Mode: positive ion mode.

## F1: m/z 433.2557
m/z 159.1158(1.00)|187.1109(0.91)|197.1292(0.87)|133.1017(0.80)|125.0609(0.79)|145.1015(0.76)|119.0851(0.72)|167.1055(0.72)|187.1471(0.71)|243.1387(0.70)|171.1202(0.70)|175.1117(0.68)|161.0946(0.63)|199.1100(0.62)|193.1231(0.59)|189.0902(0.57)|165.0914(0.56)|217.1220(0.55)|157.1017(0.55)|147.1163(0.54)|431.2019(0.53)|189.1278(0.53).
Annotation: Ion formula C25H37O6+; adduct and structure open. This scan alone may not settle the call. Retention 3.8 min.

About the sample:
Species: Atta texana
Acquired on: maXis
Sample metadata: extract: dichloromethane-methanol (2:1); material: fungus garden; setting: fungus garden layer C; method: C18 reversed phase LC, maXis Q-TOF, ESI positive
Dataset: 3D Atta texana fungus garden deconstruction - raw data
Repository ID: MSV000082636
